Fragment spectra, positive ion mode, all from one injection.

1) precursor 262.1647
88.0756|276
104.0703|319
167.1068|536 (C10H15O2+)
184.1327|424 (C10H18NO2+)
197.1174|323 (C11H17O3+)
209.1173|575 (C12H17O3+)
227.1279|263 (C12H19O4+)
244.1905|1000
245.1383|286 (C12H21O5+)
262.1655|421 (C12H24NO5+ (precursor))
Assignment: Composition C12H24NO5+; not identified further. Estimated probability 1.00. RT = 2.2 min

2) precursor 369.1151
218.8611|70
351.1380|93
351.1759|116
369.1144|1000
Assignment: Composition C15H22NaO9+; not identified further. This scan alone may not settle the call. RT = 2.0 min

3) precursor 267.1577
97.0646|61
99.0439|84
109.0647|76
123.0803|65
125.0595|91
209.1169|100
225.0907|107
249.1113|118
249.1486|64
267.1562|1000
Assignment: Low-mass fragments fit 125.0595 C7H9O2+, 109.0647 C7H9O+, 99.0439 C5H7O2+, 97.0646 C6H9O+. No confident formula. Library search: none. RT = 2.5 min

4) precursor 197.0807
125.0596|227 (C7H9O2+)
149.0597|24
151.0389|1000 (C8H7O3+)
151.0741|39
179.0701|316 (C10H11O3+)
197.0806|103 (C10H13O4+ (precursor))
Assignment: [M+H]+ of C10H12O4; best candidate, uncertain: beta-Hydroxypropiovanillone, COc1cc(C(=O)CCO)ccc1O. Likely class: Organooxygen compounds. Estimated probability 0.59. RT = 2.0 min.
Chance of each structure for C10H12O4 [M+H]+: beta-Hydroxypropiovanillone, COc1cc(C(=O)CCO)ccc1O (0.59) | 3-hydroxy-1-(3-hydroxy-4-methoxyphenyl)propan-1-one, COc1ccc(C(=O)CCO)cc1O (0.03) | something else (0.38)

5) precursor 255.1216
101.0596|172 (C5H9O2+)
105.0701|214 (C8H9+)
123.0439|165 (C7H7O2+)
133.0647|485 (C9H9O+)
137.0233|203 (C7H5O3+)
137.0596|1000 (C8H9O2+)
165.0907|321 (C10H13O2+)
193.0862|489 (C11H13O3+)
229.0971|871
239.0896|263
Assignment: Ion formula probably C13H19O5+. This scan alone may not settle the call. Estimated probability 0.72. RT = 2.3 min

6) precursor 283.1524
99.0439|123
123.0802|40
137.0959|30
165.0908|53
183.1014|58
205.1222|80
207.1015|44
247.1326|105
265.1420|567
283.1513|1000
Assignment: Ion formula probably C13H24NaO5+. This scan alone may not settle the call. RT = 2.3 min

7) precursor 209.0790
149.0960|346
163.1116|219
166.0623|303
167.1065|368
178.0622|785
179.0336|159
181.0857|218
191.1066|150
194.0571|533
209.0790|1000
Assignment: Low-mass fragments fit 149.0960 C10H13O+. No confident formula. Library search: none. RT = 2.1 min

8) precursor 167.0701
79.0544|92 (C6H7+)
81.0700|76 (C6H9+)
93.0698|88 (C7H9+)
107.0854|254
109.0647|275 (C7H9O+)
121.1010|115
139.0752|88 (C8H11O2+)
149.0596|86 (C9H9O2+)
149.0960|123
167.0701|1000 (C9H11O3+ (precursor))
Assignment: Likely formula C9H10O3 ([M+H]+, ion C9H11O3+). Estimated probability 0.83. RT = 2.2 min

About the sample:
Species named by the depositors: Homo sapiens
MS platform: Q Exactive
Study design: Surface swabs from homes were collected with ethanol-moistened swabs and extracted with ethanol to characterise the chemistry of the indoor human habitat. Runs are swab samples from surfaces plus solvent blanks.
Material: surface swab
Extract: ethanol
Setting: house
Project: Homechem LCMS data
MassIVE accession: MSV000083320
